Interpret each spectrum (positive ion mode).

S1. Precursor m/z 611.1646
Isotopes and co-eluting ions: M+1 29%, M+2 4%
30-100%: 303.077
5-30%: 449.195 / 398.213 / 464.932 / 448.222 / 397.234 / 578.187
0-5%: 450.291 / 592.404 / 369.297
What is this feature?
Best ion formula, uncertain: C27H31O16+. A better scan would help confirm this. Much of the strong signal is not assigned to this ion. Retention 1214 s. CE 35.

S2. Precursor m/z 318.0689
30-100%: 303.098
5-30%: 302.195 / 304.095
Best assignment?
Best ion formula, uncertain: C16H13O7+. What was isolated is the M+1 isotope of that ion. Retention 1669 s. CE 35.

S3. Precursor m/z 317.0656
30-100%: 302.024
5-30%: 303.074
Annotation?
Best ion formula, uncertain: C16H13O7+. A better scan would help confirm this. Much of the strong signal is not assigned to this ion. Retention 1664 s. CE 35.

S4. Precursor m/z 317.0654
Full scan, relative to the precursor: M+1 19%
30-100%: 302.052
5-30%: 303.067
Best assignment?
Best ion formula, uncertain: C16H13O7+. A better scan would help confirm this. Much of the strong signal is not assigned to this ion. Retention 1665 s. CE 35.

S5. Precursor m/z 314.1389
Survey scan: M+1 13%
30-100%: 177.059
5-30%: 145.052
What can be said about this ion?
Best ion formula, uncertain: C18H20NO4+. A better scan would help confirm this. Much of the strong signal is not assigned to this ion. Retention 1566 s. CE 35.

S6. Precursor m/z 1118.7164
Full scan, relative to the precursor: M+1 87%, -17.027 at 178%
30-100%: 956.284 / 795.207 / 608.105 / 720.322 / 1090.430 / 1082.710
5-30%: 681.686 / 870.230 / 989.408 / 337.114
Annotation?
Best ion formula, uncertain: C60H96N9O11+. Another ion of the same compound would help confirm this. Much of the strong signal is not assigned to this ion. Retention 1664 s. CE 35.

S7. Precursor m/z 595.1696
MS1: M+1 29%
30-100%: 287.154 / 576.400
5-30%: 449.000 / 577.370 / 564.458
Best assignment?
Composition C27H31O15+; not identified further. A better scan would help confirm this. Much of the strong signal is not assigned to this ion. Retention 1268 s. CE 35.

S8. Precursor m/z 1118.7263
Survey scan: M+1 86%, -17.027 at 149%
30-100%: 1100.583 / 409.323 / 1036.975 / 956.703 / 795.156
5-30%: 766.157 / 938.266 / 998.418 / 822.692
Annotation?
Best ion formula, uncertain: C60H96N9O11+. Another ion of the same compound would help confirm this. Much of the strong signal is not assigned to this ion. Retention 1658 s. CE 35.

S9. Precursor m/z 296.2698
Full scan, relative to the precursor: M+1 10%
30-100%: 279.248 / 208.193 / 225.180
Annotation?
Best ion formula, uncertain: C17H34N3O+. A better scan would help confirm this. Much of the strong signal is not assigned to this ion. Retention 1167 s. CE 35.

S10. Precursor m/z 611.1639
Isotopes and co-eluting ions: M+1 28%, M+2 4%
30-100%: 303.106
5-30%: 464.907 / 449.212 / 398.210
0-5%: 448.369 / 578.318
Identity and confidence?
Best ion formula, uncertain: C27H31O16+. A better scan would help confirm this. (p = 0.77). Retention 1212 s. CE 35.
Fragment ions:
- m/z 303.106 C13H19O8+

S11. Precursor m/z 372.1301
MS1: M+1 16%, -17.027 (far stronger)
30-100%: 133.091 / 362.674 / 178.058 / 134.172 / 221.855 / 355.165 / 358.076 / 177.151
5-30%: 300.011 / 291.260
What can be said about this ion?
Best ion formula, uncertain: C16H22NO9+. Another ion of the same compound would help confirm this. Much of the strong signal is not assigned to this ion. Retention 1077 s. CE 35.

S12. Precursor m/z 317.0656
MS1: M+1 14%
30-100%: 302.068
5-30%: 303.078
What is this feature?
Best ion formula, uncertain: C16H13O7+. A better scan would help confirm this. Much of the strong signal is not assigned to this ion. Retention 1670 s. CE 35.

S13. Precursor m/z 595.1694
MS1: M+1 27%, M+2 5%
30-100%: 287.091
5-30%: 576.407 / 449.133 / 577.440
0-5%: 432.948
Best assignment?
Best ion formula, uncertain: C27H31O15+. A better scan would help confirm this. (p = 0.88). Retention 1267 s. CE 35.
Fragment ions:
- m/z 287.091 C16H15O5+
- m/z 449.133 C18H25O13+
Candidates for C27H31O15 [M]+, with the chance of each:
- Cyanidin-3-O-rutinoside, CC1OC(OCC2OC(Oc3cc4c(O)cc(O)cc4[o+]c3-c3ccc(O)c(O)c3)C(O)C(O)C2O)C(O)C(O)C1O: 26%
- other: 74%

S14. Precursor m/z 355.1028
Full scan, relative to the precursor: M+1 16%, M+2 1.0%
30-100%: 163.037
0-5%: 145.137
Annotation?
Composition C16H19O9+; not identified further. A better scan would help confirm this. Much of the strong signal is not assigned to this ion. Retention 1081 s. CE 35.

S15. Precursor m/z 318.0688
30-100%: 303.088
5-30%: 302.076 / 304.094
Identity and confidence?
Best ion formula, uncertain: C16H13O7+. What was isolated is the M+1 isotope of that ion. Retention 1665 s. CE 35.

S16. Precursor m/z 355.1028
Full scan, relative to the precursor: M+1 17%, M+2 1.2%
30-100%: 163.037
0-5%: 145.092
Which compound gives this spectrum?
Composition C16H19O9+; not identified further. A better scan would help confirm this. Much of the strong signal is not assigned to this ion. Retention 1082 s. CE 35.

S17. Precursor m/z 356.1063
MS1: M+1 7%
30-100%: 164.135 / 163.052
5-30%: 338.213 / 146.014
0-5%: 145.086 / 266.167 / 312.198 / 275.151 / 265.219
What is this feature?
Composition C16H19O9+; not identified further. What was isolated is the M+1 isotope of that ion. Retention 1083 s. CE 35.

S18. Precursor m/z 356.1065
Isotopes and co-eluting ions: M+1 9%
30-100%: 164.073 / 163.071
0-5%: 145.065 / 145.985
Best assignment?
Composition C16H19O9+; not identified further. What was isolated is the M+1 isotope of that ion. Retention 1076 s. CE 35.

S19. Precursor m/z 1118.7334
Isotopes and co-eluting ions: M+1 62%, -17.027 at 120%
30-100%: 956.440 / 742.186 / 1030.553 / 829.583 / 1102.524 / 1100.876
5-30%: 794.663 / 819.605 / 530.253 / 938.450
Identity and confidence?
Best ion formula, uncertain: C60H96N9O11+. Another ion of the same compound would help confirm this. Much of the strong signal is not assigned to this ion. Retention 1644 s. CE 35.

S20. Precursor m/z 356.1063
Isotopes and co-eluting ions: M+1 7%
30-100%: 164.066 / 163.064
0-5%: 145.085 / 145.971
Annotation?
Composition C16H19O9+; not identified further. What was isolated is the M+1 isotope of that ion. Retention 1078 s. CE 35.

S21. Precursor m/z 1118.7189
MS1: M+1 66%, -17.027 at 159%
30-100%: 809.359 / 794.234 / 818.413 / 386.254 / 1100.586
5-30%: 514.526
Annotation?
Best ion formula, uncertain: C60H96N9O11+. Another ion of the same compound would help confirm this. Much of the strong signal is not assigned to this ion. Retention 1613 s. CE 35.

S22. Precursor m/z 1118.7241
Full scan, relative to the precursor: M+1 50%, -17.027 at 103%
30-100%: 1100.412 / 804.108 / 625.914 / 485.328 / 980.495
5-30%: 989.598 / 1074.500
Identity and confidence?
Best ion formula, uncertain: C60H96N9O11+. Another ion of the same compound would help confirm this. Much of the strong signal is not assigned to this ion. Retention 1660 s. CE 35.

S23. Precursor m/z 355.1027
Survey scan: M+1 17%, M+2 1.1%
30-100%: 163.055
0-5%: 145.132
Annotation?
[M+H]+ of C16H18O9; probably Chlorogenic Acid, O=C(C=Cc1ccc(O)c(O)c1)OC1CC(O)(C(=O)O)CC(O)C1O or a near isomer. A better scan would help confirm this. (p = 0.81). Retention 1078 s. CE 35.
Fragment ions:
- m/z 163.055 C13H7+
Candidates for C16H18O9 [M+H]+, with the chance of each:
- Chlorogenic Acid, O=C(C=Cc1ccc(O)c(O)c1)OC1CC(O)(C(=O)O)CC(O)C1O: 43%
- Cryptochlorogenic acid, O=C(C=Cc1ccc(O)c(O)c1)OC1C(O)CC(O)(C(=O)O)CC1O: 10%
- 1-Caffeoylquinic acid, O=C(C=Cc1ccc(O)c(O)c1)OC1(C(=O)O)CC(O)C(O)C(O)C1: 8%
- O=C(C=Cc1ccc(O)c(O)c1)OC1CC(O)C(C(=O)O)C(O)C1O: 3%
- O=C(C=Cc1ccc(O)c(O)c1)OC(=O)C1(O)CC(O)C(O)C(O)C1: 3%
- other: 33%

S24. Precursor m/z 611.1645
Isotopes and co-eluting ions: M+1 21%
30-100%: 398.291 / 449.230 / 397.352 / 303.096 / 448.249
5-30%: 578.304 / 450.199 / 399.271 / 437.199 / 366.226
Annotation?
Best ion formula, uncertain: C27H31O16+. A better scan would help confirm this. Much of the strong signal is not assigned to this ion. Retention 1220 s. CE 35.

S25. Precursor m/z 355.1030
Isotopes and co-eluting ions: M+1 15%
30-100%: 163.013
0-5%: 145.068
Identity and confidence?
Composition C16H19O9+; not identified further. A better scan would help confirm this. Much of the strong signal is not assigned to this ion. Retention 1084 s. CE 35.

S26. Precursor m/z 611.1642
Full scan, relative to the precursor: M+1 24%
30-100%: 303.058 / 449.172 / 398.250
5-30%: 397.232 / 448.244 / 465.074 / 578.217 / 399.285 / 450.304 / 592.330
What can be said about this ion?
Best ion formula, uncertain: C27H31O16+. A better scan would help confirm this. Much of the strong signal is not assigned to this ion. Retention 1216 s. CE 35.

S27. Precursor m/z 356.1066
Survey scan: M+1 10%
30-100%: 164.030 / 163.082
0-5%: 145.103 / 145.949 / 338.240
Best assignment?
[M+H]+ of C16H18O9; probably Chlorogenic Acid, O=C(C=Cc1ccc(O)c(O)c1)OC1CC(O)(C(=O)O)CC(O)C1O or a near isomer. What was isolated is the M+1 isotope of that ion. (p = 0.81). Retention 1080 s. CE 35.

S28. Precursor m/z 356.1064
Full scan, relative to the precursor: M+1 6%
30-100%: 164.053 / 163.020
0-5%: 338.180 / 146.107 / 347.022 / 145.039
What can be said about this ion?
Composition C16H19O9+; not identified further. What was isolated is the M+1 isotope of that ion. Retention 1081 s. CE 35.

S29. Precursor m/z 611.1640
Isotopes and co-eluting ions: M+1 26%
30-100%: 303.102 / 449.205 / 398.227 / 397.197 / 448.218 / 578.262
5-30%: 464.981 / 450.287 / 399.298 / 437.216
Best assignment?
Best ion formula, uncertain: C27H31O16+. A better scan would help confirm this. Much of the strong signal is not assigned to this ion. Retention 1218 s. CE 35.

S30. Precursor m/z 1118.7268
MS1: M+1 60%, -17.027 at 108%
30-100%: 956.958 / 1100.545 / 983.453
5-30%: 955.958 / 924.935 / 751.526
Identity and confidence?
Best ion formula, uncertain: C60H96N9O11+. Another ion of the same compound would help confirm this. Much of the strong signal is not assigned to this ion. Retention 1662 s. CE 35.

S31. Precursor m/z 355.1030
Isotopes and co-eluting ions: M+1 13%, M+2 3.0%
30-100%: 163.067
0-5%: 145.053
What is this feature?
Composition C16H19O9+; not identified further. A better scan would help confirm this. Much of the strong signal is not assigned to this ion. Retention 1086 s. CE 35.

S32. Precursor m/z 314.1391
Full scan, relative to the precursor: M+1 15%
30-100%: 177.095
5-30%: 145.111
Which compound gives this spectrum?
Best ion formula, uncertain: C18H20NO4+. A better scan would help confirm this. Much of the strong signal is not assigned to this ion. Retention 1576 s. CE 35.

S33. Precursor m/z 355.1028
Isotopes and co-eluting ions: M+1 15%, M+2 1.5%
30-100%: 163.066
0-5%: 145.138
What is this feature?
Composition C16H19O9+; not identified further. A better scan would help confirm this. Much of the strong signal is not assigned to this ion. Retention 1079 s. CE 35.

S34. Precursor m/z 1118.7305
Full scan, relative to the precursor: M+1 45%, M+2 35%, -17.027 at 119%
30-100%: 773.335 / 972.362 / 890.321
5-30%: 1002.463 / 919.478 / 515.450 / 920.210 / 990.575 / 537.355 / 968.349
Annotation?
Best ion formula, uncertain: C60H96N9O11+. Another ion of the same compound would help confirm this. Much of the strong signal is not assigned to this ion. Retention 1653 s. CE 35.

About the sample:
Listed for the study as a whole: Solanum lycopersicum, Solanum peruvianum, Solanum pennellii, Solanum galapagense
Mass spectrometer: LTQ-FT (Thermo Fisher Scientific)
This injection: organism: Solanum pennellii; cultivar: LA0716; tissue: fruit
Data set: Comparison of fruit metabolites among tomato varieties 2
Repository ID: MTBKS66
